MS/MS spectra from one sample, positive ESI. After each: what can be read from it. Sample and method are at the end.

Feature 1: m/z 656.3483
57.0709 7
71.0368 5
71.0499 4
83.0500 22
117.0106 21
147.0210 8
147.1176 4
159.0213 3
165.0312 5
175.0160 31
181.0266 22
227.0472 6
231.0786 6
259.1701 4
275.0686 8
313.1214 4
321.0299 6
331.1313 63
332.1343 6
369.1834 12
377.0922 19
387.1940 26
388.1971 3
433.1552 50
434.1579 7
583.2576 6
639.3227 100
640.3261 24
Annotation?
Losses from the precursor: NH3 to 639.3227. Low-mass fragments fit 57.0709 C4H9+. No confident formula. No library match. Elutes at 4.3 min.

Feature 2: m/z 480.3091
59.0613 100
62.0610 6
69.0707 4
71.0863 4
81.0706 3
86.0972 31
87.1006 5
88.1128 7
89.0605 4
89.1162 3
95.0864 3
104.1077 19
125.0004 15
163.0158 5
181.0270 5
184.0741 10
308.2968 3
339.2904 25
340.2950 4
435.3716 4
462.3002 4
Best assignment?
The ion is C23H47NO7P+. Class: Glycerophospholipids. Elutes at 4.3 min.
Fragment ions: 62.0610 C2H8NO+; 69.0707 C5H9+; 71.0863 C5H11+; 86.0972 C5H12N+; 88.1128 C5H14N+; 104.1077 C5H14NO+; 125.0004 C2H6O4P+; 163.0158 C5H8O4P+; 181.0270 C5H10O5P+; 339.2904 C21H39O3+; 462.3002 C23H45NO6P+ (loss of H2O)

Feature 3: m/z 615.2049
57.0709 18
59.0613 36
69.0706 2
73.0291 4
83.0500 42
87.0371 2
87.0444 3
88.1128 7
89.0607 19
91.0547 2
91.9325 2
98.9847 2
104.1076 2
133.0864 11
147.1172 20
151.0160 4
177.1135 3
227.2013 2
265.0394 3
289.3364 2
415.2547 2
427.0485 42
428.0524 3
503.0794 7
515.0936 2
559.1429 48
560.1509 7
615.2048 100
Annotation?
Losses from the precursor: C4H8 to 559.1429. Low-mass fragments fit 91.0547 C7H7+, 89.0607 C4H9O2+, 88.1128 C5H14N+, 87.0444 C4H7O2+, 73.0291 C3H5O2+, 59.0613 C2H7N2+, 57.0709 C4H9+. Tentative formulas, best first: C26H35N2O15+ (score 0.10, explains 95%). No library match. Elutes at 4.3 min.

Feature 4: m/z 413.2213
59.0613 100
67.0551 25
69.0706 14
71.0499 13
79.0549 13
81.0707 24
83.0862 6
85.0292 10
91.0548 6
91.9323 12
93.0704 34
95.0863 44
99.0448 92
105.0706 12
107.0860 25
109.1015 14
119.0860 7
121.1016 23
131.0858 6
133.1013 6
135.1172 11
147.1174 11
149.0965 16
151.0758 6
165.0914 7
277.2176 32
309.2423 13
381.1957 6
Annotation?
Low-mass fragments fit 147.1174 C11H15+, 121.1016 C9H13+, 119.0860 C9H11+, 109.1015 C8H13+, 107.0860 C8H11+, 105.0706 C8H9+, 95.0863 C7H11+, 93.0704 C7H9+, 91.0548 C7H7+, 85.0292 C4H5O2+, 83.0862 C6H11+, 81.0707 C6H9+, 79.0549 C6H7+, 69.0706 C5H9+, 67.0551 C5H7+, 59.0613 C2H7N2+. No confident formula. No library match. Elutes at 4.2 min.

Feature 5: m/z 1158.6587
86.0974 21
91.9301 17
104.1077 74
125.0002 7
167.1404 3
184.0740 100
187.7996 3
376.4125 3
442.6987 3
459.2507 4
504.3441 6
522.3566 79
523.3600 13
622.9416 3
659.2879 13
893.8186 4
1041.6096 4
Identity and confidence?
Low-mass fragments fit 104.1077 C5H14NO+, 86.0974 C5H12N+. No confident formula. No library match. Elutes at 4.2 min.

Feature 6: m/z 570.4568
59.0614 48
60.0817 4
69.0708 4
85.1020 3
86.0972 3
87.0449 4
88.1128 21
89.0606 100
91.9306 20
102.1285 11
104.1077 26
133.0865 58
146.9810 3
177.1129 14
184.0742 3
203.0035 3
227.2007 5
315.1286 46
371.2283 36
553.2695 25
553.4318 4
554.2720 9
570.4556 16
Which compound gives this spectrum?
Best ion formula, uncertain: C29H64NO9+. Elutes at 4.2 min.
Fragment ions: 87.0449 C4H7O2+; 89.0606 C4H9O2+; 133.0865 C6H13O3+; 177.1129 C8H17O4+; 227.2007 C14H27O2+; 371.2283 C16H35O9+; 570.4556 C29H64NO9+ (precursor)

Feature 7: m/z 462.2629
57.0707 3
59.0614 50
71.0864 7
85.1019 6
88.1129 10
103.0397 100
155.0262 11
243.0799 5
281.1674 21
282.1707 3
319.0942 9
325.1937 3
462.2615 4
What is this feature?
Best ion formula, uncertain: C23H41ClNO6+. Elutes at 4.3 min.
Possible structures for C23H37ClO6 [M+NH4]+ (probability): CCCCCCCCCc1ccc(OCCOCCOCCOCC(=O)O)c(Cl)c1 (in silico) 0.12; not listed 0.88
Fragment ions: 71.0864 C5H11+; 85.1019 C6H13+; 103.0397 C4H7O3+; 155.0262 C8H8ClO+; 243.0799 C12H16ClO3+; 281.1674 C17H26ClO+; 319.0942 C14H20ClO6+; 462.2615 C23H41ClNO6+ (precursor)

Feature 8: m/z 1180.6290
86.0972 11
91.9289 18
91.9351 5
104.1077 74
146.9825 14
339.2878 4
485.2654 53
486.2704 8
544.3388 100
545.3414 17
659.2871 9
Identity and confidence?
Low-mass fragments fit 104.1077 C5H14NO+, 86.0972 C5H12N+. No confident formula. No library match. Elutes at 4.2 min.

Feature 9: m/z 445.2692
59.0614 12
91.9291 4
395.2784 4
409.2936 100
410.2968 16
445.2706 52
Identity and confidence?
Losses from the precursor: HCl to 409.2936. Low-mass fragments fit 59.0614 C2H7N2+. No confident formula. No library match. Elutes at 4.2 min.

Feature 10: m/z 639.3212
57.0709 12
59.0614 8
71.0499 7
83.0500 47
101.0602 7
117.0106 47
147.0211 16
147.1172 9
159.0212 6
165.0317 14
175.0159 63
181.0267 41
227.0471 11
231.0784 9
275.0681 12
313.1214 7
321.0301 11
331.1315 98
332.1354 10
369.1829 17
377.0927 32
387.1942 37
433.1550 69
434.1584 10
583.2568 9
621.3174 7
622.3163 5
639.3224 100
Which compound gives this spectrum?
Low-mass fragments fit 59.0614 C2H7N2+, 57.0709 C4H9+. No confident formula. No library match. Elutes at 4.3 min.

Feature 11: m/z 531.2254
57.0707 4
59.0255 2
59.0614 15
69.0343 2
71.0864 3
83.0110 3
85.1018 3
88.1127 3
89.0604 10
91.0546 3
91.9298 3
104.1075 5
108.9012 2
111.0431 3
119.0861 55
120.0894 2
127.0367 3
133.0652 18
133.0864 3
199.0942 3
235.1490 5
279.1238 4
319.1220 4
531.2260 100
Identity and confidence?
Low-mass fragments fit 119.0861 C9H11+, 104.1075 C5H14NO+, 89.0604 C4H9O2+, 88.1127 C5H14N+, 71.0864 C5H11+, 59.0614 C2H7N2+, 57.0707 C4H9+. Tentative formulas, best first: C32H32N2NaO4+ (score 0.26, explains 97%). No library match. Elutes at 4.2 min.

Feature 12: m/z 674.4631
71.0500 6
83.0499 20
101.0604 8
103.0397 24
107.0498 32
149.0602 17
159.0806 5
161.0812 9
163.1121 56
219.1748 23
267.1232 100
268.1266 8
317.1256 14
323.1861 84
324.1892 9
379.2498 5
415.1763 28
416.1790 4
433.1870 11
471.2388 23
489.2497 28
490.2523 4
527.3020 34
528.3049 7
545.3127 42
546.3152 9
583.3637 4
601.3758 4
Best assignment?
[M+NH4]+ of C39H60O8, probably CC(C)(C)c1cc(CCC(=O)OCC(CO)(CO)COC(=O)CCc2cc(C(C)(C)C)c(O)c(C(C)(C)C)c2)cc(C(C)(C)C)c1O. Class: Benzene and substituted derivatives. Elutes at 4.3 min.
Possible structures for C39H60O8 [M+NH4]+ (probability): CC(C)(C)c1cc(CCC(=O)OCC(CO)(CO)COC(=O)CCc2cc(C(C)(C)C)c(O)c(C(C)(C)C)c2)cc(C(C)(C)C)c1O 0.75; not listed 0.25
Fragment ions: 71.0500 C4H7O+; 83.0499 C5H7O+; 101.0604 C5H9O2+; 103.0397 C4H7O3+; 107.0498 C7H7O+ hydroxybenzyl; 149.0602 C9H9O2+; 159.0806 C11H11O+; 161.0812 C7H13O4+; 163.1121 C11H15O+; 219.1748 C15H23O+ from *Cc1cc(C(C)(C)C)c(O)c(C(C)(C)C)c1; 267.1232 C14H19O5+; 317.1256 C14H21O8+; 323.1861 C18H27O5+; 379.2498 C22H35O5+; 433.1870 C23H29O8+; 489.2497 C27H37O8+; 545.3127 C31H45O8+

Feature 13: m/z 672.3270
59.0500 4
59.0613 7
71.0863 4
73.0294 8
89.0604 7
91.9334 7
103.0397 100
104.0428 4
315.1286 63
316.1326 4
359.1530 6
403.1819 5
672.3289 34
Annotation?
Low-mass fragments fit 103.0397 C4H7O3+, 89.0604 C4H9O2+, 73.0294 C3H5O2+, 59.0613 C2H7N2+. No confident formula. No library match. Elutes at 4.2 min.

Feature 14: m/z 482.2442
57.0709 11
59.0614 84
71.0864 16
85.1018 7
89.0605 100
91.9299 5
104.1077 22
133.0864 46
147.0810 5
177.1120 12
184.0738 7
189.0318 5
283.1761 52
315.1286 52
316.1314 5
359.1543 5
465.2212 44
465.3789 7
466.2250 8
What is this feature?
Best ion formula, uncertain: C23H42Cl2NO5+. Elutes at 4.3 min.
Fragment ions: 57.0709 C4H9+; 71.0864 C5H11+; 85.1018 C6H13+; 147.0810 C10H11O+; 189.0318 C8H10ClO3+; 465.2212 C23H39Cl2O5+ (loss of NH3)

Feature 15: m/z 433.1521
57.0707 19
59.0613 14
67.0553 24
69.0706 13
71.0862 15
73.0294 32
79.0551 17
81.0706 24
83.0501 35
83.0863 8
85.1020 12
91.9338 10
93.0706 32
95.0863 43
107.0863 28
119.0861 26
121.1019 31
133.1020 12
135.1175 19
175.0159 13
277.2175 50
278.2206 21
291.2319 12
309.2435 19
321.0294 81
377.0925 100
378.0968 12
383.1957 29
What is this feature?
Losses from the precursor: C4H8 to 377.0925. Low-mass fragments fit 135.1175 C10H15+, 133.1020 C10H13+, 121.1019 C9H13+, 119.0861 C9H11+, 107.0863 C8H11+, 95.0863 C7H11+, 93.0706 C7H9+, 85.1020 C6H13+, 83.0863 C6H11+, 81.0706 C6H9+, 79.0551 C6H7+, 73.0294 C3H5O2+, 71.0862 C5H11+, 69.0706 C5H9+, 67.0553 C5H7+, 59.0613 C2H7N2+, 57.0707 C4H9+. Tentative formulas, best first: C19H29O9S+ (score 0.10, explains 84%). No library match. Elutes at 4.2 min.

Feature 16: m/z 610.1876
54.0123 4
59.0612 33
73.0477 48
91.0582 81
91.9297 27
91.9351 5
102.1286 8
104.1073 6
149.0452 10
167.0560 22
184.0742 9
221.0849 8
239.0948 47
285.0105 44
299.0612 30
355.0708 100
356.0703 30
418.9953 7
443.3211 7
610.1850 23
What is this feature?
Reads as siloxane background ion. Elutes at 4.2 min.

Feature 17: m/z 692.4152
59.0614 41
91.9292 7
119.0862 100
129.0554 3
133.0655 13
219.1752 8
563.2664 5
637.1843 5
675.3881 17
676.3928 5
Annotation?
Low-mass fragments fit 119.0862 C9H11+, 59.0614 C2H7N2+. Tentative formulas, best first: C36H58N3O10+ (score 0.09, explains 86%). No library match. Elutes at 4.2 min.

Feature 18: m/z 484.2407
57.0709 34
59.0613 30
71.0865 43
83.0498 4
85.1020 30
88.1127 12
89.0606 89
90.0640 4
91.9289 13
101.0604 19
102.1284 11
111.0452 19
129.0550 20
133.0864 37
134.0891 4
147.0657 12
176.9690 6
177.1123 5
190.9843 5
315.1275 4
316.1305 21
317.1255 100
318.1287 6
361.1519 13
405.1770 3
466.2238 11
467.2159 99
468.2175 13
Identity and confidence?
Losses from the precursor: NH3 to 467.2159. Low-mass fragments fit 102.1284 C6H16N+, 89.0606 C4H9O2+, 88.1127 C5H14N+, 85.1020 C6H13+, 71.0865 C5H11+, 59.0613 C2H7N2+, 57.0709 C4H9+. Tentative formulas, best first: C24H35N3NaO6+ (score 0.20, explains 93%); C21H34N5O8+ (score 0.19, explains 90%). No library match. Elutes at 4.2 min.

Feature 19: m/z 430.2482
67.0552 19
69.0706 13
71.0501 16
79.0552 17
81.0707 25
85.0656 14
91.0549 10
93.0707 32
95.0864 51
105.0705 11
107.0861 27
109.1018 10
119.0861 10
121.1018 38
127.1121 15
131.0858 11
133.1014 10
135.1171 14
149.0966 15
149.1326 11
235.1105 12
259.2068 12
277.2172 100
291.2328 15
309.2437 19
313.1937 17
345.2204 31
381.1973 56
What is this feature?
Low-mass fragments fit 121.1018 C9H13+, 119.0861 C9H11+, 109.1018 C8H13+, 107.0861 C8H11+, 105.0705 C8H9+, 95.0864 C7H11+, 93.0707 C7H9+, 91.0549 C7H7+, 81.0707 C6H9+, 79.0552 C6H7+, 69.0706 C5H9+, 67.0552 C5H7+. No confident formula. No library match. Elutes at 4.2 min.

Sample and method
Source: Homo sapiens
Acquired on: Q-Exactive
Preparation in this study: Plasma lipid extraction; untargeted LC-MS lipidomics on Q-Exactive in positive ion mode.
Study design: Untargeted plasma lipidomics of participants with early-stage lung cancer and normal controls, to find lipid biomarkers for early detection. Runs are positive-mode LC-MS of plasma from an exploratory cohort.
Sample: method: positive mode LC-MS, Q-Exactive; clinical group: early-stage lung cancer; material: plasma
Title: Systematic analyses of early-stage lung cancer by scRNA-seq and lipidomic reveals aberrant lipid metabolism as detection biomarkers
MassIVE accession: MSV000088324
